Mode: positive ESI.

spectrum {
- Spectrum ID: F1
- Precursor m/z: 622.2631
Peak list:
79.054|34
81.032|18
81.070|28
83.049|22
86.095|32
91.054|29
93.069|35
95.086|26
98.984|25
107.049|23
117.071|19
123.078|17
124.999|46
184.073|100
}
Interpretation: Fragments with one fitting formula: 95.086 C7H11+, 91.054 C7H7+, 86.095 C5H12N+, 81.070 C6H9+. Often a marker: 91.054 (benzyl or tropylium); isomers are possible. tR 2.4 min.

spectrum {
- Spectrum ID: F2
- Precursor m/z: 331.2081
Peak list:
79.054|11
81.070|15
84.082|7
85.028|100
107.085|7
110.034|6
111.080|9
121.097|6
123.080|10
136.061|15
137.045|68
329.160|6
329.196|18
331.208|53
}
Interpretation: Fragments with one fitting formula: 84.082 C5H10N+, 81.070 C6H9+. tR 2.4 min.

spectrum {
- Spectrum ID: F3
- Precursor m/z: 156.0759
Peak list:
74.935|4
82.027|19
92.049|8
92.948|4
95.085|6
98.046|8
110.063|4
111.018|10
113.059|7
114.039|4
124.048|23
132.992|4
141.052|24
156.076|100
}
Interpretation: Likely 4-Amino-2,6-dimethoxypyrimidine, COc1cc(N)nc(OC)n1 (C6H9N3O2, [M+H]+). tR 2.4 min.

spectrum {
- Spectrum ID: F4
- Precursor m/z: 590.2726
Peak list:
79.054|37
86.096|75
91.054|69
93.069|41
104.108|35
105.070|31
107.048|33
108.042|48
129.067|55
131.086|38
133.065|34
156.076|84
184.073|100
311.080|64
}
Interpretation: Fragments with one fitting formula: 105.070 C8H9+, 104.108 C5H14NO+, 86.096 C5H12N+, 79.054 C6H7+. Often a marker: 104.108 (choline); isomers are possible. Formula candidates: C32H41NNaO8+ (score 0.13, explains 96%). tR 2.4 min.

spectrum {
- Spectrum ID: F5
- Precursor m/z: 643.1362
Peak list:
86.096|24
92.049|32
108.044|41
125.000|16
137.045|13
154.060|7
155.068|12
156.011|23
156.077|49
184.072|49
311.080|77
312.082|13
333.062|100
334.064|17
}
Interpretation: Fragments with one fitting formula: 86.096 C5H12N+. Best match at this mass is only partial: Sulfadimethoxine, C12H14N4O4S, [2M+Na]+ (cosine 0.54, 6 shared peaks). tR 2.4 min.

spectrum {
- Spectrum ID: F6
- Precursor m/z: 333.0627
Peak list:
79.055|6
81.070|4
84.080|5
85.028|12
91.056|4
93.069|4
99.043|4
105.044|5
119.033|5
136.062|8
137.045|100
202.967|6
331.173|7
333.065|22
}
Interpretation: Likely Sulfadimethoxine, COc1cc(NS(=O)(=O)c2ccc(N)cc2)nc(OC)n1 (C12H14N4O4S, [M+Na]+). Another ion of the same compound would help confirm this. Estimated probability 0.73. tR 2.5 min.
Annotated peaks: 137.045 C5H5N4O+; 105.044 C6H5N2+; 93.069 C7H9+; 91.056 C4H11S+; 85.028 C4H5O2+; 84.080 C5H10N+; 81.070 C6H9+; 79.055 C6H7+

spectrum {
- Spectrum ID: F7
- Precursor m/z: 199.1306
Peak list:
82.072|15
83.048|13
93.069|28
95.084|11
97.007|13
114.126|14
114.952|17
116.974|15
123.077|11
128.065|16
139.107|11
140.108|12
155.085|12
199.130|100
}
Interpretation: Best ion formula, uncertain: C11H19O3+. This scan alone may not settle the call. tR 2.5 min.

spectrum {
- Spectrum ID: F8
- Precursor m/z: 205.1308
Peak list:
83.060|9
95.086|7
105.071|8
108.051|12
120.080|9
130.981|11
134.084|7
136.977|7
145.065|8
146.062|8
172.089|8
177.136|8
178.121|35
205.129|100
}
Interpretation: Losses from the precursor: CO to 177.136. Fragments with one fitting formula: 95.086 C7H11+. tR 2.5 min.

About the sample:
Species: Mus musculus
Instrument: maXis
Study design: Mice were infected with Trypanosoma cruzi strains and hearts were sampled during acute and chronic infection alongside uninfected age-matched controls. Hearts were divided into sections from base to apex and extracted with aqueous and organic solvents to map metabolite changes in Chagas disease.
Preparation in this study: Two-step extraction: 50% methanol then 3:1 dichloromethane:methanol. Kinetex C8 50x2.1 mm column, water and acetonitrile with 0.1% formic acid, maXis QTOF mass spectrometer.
Material: heart tissue
Health: uninfected control
Study: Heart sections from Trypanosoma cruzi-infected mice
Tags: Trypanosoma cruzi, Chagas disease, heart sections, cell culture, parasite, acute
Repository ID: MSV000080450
